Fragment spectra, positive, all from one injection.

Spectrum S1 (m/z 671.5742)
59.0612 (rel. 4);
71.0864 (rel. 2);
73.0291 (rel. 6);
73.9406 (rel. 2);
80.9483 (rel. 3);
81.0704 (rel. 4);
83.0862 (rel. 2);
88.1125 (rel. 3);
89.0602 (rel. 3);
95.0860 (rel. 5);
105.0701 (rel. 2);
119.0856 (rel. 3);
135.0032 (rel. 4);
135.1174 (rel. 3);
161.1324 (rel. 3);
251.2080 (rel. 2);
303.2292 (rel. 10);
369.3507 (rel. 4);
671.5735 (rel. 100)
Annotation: Tentatively the lipid CE 18:2 (C45H76O2, [M+Na]+). It comes off at 15.6 min.
Peak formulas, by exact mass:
71.0864 C5H11+
73.0291 C3H5O2+
81.0704 C6H9+
83.0862 C6H11+
95.0860 C7H11+
105.0701 C8H9+
119.0856 C9H11+
135.1174 C10H15+
161.1324 C12H17+
303.2292 C18H32NaO2+
671.5735 C45H76NaO2+ (precursor)

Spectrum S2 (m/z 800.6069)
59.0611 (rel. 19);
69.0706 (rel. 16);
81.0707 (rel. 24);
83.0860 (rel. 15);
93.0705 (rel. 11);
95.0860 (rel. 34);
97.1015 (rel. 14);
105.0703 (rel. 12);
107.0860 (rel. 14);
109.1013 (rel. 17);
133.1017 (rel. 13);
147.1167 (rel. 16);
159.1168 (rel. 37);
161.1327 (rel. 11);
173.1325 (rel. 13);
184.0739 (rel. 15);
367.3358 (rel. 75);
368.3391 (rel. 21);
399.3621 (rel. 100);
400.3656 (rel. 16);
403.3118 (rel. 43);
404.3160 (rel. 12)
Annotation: Low-mass fragments fit 173.1325 C13H17+, 161.1327 C12H17+, 159.1168 C12H15+, 147.1167 C11H15+, 133.1017 C10H13+, 109.1013 C8H13+, 107.0860 C8H11+, 105.0703 C8H9+, 97.1015 C7H13+, 95.0860 C7H11+, 93.0705 C7H9+, 83.0860 C6H11+, 81.0707 C6H9+, 69.0706 C5H9+, 59.0611 C2H7N2+. No formula scored well. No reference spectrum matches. It comes off at 15.6 min.

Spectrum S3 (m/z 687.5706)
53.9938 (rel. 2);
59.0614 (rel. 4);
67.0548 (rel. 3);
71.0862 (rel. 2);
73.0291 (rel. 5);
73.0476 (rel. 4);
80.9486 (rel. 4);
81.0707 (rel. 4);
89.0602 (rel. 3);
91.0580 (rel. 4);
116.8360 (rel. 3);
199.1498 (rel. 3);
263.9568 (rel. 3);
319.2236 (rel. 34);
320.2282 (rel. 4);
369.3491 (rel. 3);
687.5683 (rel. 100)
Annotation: Likely the lipid CE 18:2;O (C45H76O3, [M+Na]+). It comes off at 15.7 min.
Peak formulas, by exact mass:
67.0548 C5H7+
71.0862 C5H11+
73.0291 C3H5O2+
81.0707 C6H9+
199.1498 C15H19+
319.2236 C18H32NaO3+
687.5683 C45H76NaO3+ (precursor)

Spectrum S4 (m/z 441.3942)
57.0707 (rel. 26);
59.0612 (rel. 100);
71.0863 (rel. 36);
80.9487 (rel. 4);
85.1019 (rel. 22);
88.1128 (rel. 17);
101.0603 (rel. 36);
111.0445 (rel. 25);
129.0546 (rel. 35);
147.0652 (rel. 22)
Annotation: C27H53O4+; most likely C27H52O4 as [M+H]+. No structure assigned. Likely class: Fatty Acyls. It comes off at 15.7 min.
Peak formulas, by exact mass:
57.0707 C4H9+
71.0863 C5H11+
85.1019 C6H13+
101.0603 C5H9O2+
111.0445 C6H7O2+
129.0546 C6H9O3+
147.0652 C6H11O4+
Candidates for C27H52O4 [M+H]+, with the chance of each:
0.14 CCCCCCCCCCCCCOC(=O)CCCCC(=O)OCCCCCCCC (in silico)
0.86 something else

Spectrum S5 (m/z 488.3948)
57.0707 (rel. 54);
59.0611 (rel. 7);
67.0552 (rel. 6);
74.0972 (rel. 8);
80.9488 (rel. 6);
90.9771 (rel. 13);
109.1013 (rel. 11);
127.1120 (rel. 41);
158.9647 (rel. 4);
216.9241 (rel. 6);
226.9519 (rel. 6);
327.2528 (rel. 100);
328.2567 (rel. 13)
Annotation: Tentative composition C27H54NO6+. It comes off at 15.7 min.
Peak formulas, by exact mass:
57.0707 C4H9+
67.0552 C5H7+
109.1013 C8H13+
127.1120 C8H15O+
327.2528 C19H35O4+ (loss of C8H19NO2)

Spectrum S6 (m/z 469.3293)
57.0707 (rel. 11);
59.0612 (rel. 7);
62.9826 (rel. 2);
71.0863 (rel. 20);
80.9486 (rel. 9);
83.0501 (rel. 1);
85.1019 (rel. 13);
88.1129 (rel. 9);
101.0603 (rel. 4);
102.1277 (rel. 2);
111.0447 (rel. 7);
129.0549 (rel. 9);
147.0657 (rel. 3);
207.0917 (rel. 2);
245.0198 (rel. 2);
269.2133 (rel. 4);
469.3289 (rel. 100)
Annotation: Low-mass fragments fit 111.0447 C6H7O2+, 102.1277 C6H16N+, 101.0603 C5H9O2+, 88.1129 C5H14N+, 85.1019 C6H13+, 83.0501 C5H7O+, 71.0863 C5H11+, 59.0612 C2H7N2+, 57.0707 C4H9+. No formula scored well. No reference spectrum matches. It comes off at 15.7 min.

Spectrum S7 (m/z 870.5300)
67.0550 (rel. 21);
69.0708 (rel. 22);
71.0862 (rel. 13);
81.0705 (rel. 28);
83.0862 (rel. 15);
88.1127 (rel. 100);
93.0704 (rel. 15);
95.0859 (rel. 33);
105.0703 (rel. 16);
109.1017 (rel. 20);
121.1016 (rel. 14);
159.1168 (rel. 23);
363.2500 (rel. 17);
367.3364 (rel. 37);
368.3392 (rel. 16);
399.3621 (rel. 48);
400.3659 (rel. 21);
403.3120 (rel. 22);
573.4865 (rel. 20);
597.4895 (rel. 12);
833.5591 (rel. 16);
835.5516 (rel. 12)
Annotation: Low-mass fragments fit 159.1168 C12H15+, 121.1016 C9H13+, 109.1017 C8H13+, 105.0703 C8H9+, 95.0859 C7H11+, 93.0704 C7H9+, 88.1127 C5H14N+, 83.0862 C6H11+, 81.0705 C6H9+, 71.0862 C5H11+, 69.0708 C5H9+, 67.0550 C5H7+. No formula scored well. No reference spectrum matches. It comes off at 15.7 min.

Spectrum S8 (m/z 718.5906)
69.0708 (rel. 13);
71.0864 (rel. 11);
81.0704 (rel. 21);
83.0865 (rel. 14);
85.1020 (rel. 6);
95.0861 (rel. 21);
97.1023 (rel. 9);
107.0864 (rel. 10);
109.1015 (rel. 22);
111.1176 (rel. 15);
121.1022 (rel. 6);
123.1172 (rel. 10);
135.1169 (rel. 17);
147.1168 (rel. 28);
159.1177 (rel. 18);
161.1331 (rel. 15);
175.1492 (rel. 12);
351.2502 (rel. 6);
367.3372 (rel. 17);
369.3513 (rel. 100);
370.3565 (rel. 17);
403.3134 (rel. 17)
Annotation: Low-mass fragments fit 161.1331 C12H17+, 159.1177 C12H15+, 147.1168 C11H15+, 135.1169 C10H15+, 123.1172 C9H15+, 121.1022 C9H13+, 111.1176 C8H15+, 109.1015 C8H13+, 107.0864 C8H11+, 97.1023 C7H13+, 95.0861 C7H11+, 85.1020 C6H13+, 83.0865 C6H11+, 81.0704 C6H9+, 71.0864 C5H11+, 69.0708 C5H9+. No formula scored well. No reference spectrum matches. It comes off at 15.8 min.

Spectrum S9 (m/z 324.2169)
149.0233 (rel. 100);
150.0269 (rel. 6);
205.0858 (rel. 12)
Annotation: [M+NH4]+ of C18H26O4; a weak lead is 2-O-(3-methylbutyl) 1-O-pentyl benzene-1,2-dicarboxylate, CCCCCOC(=O)c1ccccc1C(=O)OCCC(C)C or something close to it. It comes off at 15.8 min.
Peak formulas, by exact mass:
149.0233 C8H5O3+ (loss of C10H25NO)

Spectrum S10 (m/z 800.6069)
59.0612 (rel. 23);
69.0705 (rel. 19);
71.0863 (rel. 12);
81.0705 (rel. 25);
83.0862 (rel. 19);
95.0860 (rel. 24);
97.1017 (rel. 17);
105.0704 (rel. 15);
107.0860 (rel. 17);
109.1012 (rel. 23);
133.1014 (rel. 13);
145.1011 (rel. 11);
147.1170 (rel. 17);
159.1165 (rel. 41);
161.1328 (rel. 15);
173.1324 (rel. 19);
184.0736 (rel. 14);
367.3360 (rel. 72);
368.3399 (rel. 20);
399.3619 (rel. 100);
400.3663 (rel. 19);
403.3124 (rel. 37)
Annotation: Low-mass fragments fit 173.1324 C13H17+, 161.1328 C12H17+, 159.1165 C12H15+, 147.1170 C11H15+, 145.1011 C11H13+, 133.1014 C10H13+, 109.1012 C8H13+, 107.0860 C8H11+, 105.0704 C8H9+, 97.1017 C7H13+, 95.0860 C7H11+, 83.0862 C6H11+, 81.0705 C6H9+, 71.0863 C5H11+, 69.0705 C5H9+, 59.0612 C2H7N2+. No formula scored well. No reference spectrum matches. It comes off at 15.8 min.

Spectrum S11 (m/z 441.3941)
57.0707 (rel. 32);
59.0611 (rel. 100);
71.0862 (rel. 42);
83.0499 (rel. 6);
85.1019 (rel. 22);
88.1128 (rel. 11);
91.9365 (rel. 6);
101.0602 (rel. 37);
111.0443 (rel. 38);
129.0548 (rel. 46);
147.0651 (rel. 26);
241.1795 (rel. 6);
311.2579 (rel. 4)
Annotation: C27H53O4+; most likely C27H52O4 as [M+H]+. No structure assigned. It comes off at 15.9 min.
Peak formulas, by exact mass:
57.0707 C4H9+
71.0862 C5H11+
83.0499 C5H7O+
85.1019 C6H13+
101.0602 C5H9O2+
111.0443 C6H7O2+
129.0548 C6H9O3+
147.0651 C6H11O4+
241.1795 C14H25O3+
311.2579 C19H35O3+ (loss of C8H18O)
Candidates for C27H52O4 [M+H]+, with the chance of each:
0.14 CCCCCCCCCCCCCOC(=O)CCCCC(=O)OCCCCCCCC (in silico)
0.86 something else

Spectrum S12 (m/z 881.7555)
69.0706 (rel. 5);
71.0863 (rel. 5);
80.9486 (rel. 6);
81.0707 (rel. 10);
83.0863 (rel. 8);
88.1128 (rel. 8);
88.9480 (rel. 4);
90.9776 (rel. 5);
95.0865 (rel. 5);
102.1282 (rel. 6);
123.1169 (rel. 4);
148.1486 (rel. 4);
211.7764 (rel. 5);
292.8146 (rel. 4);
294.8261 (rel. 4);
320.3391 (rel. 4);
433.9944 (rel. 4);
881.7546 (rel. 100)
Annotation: The ion is C55H102NaO6+. This scan alone may not settle the call. It comes off at 15.9 min.

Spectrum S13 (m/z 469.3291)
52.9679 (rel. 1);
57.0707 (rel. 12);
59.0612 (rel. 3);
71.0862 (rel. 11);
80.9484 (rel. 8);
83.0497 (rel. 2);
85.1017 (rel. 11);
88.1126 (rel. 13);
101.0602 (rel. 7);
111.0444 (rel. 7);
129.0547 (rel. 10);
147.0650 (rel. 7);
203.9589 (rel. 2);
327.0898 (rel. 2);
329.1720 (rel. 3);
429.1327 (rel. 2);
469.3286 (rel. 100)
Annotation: Tentative composition C28H46NaO4+. This ion alone may not settle the call. It comes off at 15.9 min.
Peak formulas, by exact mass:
57.0707 C4H9+
71.0862 C5H11+
83.0497 C5H7O+
85.1017 C6H13+
101.0602 C5H9O2+
111.0444 C6H7O2+
129.0547 C6H9O3+
147.0650 C6H11O4+
329.1720 C18H26NaO4+ (loss of C10H20)
469.3286 C28H46NaO4+ (precursor)

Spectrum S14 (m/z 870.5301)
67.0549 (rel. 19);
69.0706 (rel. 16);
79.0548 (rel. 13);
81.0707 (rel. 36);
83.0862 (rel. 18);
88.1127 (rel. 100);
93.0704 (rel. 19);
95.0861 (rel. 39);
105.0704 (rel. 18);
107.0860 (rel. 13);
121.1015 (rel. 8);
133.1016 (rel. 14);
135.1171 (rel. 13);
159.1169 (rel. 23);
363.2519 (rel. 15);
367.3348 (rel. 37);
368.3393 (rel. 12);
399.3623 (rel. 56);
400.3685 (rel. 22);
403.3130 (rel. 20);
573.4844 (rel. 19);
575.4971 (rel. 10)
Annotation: Low-mass fragments fit 159.1169 C12H15+, 135.1171 C10H15+, 133.1016 C10H13+, 121.1015 C9H13+, 107.0860 C8H11+, 105.0704 C8H9+, 95.0861 C7H11+, 93.0704 C7H9+, 88.1127 C5H14N+, 83.0862 C6H11+, 81.0707 C6H9+, 79.0548 C6H7+, 69.0706 C5H9+, 67.0549 C5H7+. No formula scored well. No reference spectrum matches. It comes off at 15.9 min.

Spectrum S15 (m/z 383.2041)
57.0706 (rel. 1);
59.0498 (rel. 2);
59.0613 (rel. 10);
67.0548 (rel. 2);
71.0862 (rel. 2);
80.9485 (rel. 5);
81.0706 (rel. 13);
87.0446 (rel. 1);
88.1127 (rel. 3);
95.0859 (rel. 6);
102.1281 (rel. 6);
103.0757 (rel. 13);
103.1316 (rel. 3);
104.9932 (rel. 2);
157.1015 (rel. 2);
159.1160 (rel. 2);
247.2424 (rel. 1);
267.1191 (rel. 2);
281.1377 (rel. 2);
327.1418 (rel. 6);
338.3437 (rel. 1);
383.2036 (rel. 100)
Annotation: [M+Na]+ of C18H32O7, probably Tributyl citrate, CCCCOC(=O)CC(O)(CC(=O)OCCCC)C(=O)OCCCC. It comes off at 15.9 min.
Peak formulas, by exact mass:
57.0706 C4H9+ (*CCCC)
59.0498 C3H7O+
67.0548 C5H7+
71.0862 C5H11+
81.0706 C6H9+
87.0446 C4H7O2+
95.0859 C7H11+
103.0757 C5H11O2+ (*C(=O)OCCCC)
157.1015 C12H13+
327.1418 C14H24NaO7+ (loss of C4H8)
383.2036 C18H32NaO7+ (precursor)
Candidates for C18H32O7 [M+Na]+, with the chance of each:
0.71 Tributyl citrate, CCCCOC(=O)CC(O)(CC(=O)OCCCC)C(=O)OCCCC
0.29 something else

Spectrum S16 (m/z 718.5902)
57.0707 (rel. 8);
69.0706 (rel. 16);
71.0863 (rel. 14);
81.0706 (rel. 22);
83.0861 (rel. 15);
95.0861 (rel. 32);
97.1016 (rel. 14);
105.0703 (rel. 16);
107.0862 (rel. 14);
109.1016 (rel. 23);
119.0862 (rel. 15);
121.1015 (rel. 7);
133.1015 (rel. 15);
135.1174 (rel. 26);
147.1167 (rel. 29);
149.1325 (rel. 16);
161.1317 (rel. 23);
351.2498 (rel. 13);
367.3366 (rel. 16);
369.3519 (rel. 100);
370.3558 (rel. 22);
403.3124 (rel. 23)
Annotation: Low-mass fragments fit 149.1325 C11H17+, 147.1167 C11H15+, 135.1174 C10H15+, 133.1015 C10H13+, 121.1015 C9H13+, 119.0862 C9H11+, 109.1016 C8H13+, 107.0862 C8H11+, 105.0703 C8H9+, 97.1016 C7H13+, 95.0861 C7H11+, 83.0861 C6H11+, 81.0706 C6H9+, 71.0863 C5H11+, 69.0706 C5H9+, 57.0707 C4H9+. No formula scored well. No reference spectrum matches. It comes off at 15.9 min.

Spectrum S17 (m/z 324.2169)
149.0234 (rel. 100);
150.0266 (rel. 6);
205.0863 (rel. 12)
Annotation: [M+NH4]+ of C18H26O4; a weak lead is 2-O-(3-methylbutyl) 1-O-pentyl benzene-1,2-dicarboxylate, CCCCCOC(=O)c1ccccc1C(=O)OCCC(C)C or something close to it. Likely class: Benzene and substituted derivatives. It comes off at 16.0 min.
Peak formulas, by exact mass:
149.0234 C8H5O3+ (loss of C10H25NO)

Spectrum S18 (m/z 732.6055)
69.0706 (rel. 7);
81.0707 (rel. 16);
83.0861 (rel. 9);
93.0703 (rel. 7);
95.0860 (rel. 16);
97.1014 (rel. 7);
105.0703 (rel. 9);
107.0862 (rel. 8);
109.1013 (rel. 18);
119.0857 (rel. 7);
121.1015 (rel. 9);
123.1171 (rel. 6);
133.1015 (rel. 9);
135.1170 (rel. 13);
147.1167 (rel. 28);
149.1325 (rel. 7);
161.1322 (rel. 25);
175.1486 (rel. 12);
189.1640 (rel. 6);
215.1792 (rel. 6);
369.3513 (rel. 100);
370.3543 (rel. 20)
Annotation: Low-mass fragments fit 161.1322 C12H17+, 149.1325 C11H17+, 147.1167 C11H15+, 135.1170 C10H15+, 133.1015 C10H13+, 123.1171 C9H15+, 121.1015 C9H13+, 119.0857 C9H11+, 109.1013 C8H13+, 107.0862 C8H11+, 105.0703 C8H9+, 97.1014 C7H13+, 95.0860 C7H11+, 93.0703 C7H9+, 83.0861 C6H11+, 81.0707 C6H9+, 69.0706 C5H9+. No formula scored well. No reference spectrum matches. It comes off at 16.0 min.

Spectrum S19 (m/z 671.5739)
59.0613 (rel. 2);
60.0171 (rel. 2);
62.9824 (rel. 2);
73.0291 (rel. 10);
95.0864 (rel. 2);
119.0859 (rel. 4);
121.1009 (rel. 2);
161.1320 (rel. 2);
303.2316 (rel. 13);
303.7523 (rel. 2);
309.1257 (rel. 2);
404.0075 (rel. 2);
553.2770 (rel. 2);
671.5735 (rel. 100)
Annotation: Likely the lipid CE 18:2 (C45H76O2, [M+Na]+). It comes off at 16.0 min.
Peak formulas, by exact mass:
73.0291 C3H5O2+
95.0864 C7H11+
119.0859 C9H11+
121.1009 C9H13+
161.1320 C12H17+
671.5735 C45H76NaO2+ (precursor)

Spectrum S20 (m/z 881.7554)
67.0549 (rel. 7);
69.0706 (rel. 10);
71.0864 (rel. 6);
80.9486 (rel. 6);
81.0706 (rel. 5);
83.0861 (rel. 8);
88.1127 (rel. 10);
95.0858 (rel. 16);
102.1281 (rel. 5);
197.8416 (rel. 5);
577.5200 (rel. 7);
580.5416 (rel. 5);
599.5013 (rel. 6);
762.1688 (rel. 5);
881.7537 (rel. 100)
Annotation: C55H102NaO6+; most likely C55H102O6 as [M+Na]+. No structure assigned. This scan alone may not settle the call. It comes off at 16.0 min.
Peak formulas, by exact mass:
67.0549 C5H7+
69.0706 C5H9+
71.0864 C5H11+
81.0706 C6H9+
83.0861 C6H11+
95.0858 C7H11+
599.5013 C37H68NaO4+
881.7537 C55H102NaO6+ (precursor)

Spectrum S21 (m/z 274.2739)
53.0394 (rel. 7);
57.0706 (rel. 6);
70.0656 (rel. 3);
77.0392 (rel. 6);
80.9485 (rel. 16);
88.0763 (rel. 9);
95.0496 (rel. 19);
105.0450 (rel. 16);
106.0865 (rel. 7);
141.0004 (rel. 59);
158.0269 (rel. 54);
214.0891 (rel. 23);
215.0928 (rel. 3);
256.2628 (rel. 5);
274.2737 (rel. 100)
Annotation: The ion is C16H36NO2+. Much of the strong signal is not assigned to this ion. It comes off at 16.0 min.

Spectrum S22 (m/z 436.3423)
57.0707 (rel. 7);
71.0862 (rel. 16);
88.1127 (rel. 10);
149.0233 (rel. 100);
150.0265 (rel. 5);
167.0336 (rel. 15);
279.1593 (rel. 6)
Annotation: C26H46NO4+; most likely C26H42O4 as [M+NH4]+. No structure assigned. It comes off at 16.1 min.
Peak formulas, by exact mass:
57.0707 C4H9+
71.0862 C5H11+
149.0233 C8H5O3+
167.0336 C8H7O4+
279.1593 C16H23O4+ (loss of C10H23N)
Candidates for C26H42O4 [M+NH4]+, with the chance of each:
0.11 Dinonyl phthalate, CCCCCCCCCOC(=O)c1ccccc1C(=O)OCCCCCCCCC
0.05 Octyl decyl phthalate, CCCCCCCCCCOC(=O)c1ccccc1C(=O)OCCCCCCCC
0.04 1-O-heptyl 2-O-undecyl benzene-1,2-dicarboxylate, CCCCCCCCCCCOC(=O)c1ccccc1C(=O)OCCCCCCC
0.03 bis(2-ethylheptyl) benzene-1,2-dicarboxylate, CCCCCC(CC)COC(=O)c1ccccc1C(=O)OCC(CC)CCCCC
0.77 something else

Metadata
Organism: Homo sapiens
Study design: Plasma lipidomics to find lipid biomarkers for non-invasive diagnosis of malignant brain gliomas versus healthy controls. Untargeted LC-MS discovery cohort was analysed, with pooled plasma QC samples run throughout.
Material: plasma
Extract: chloroform/methanol (2:1)
Project: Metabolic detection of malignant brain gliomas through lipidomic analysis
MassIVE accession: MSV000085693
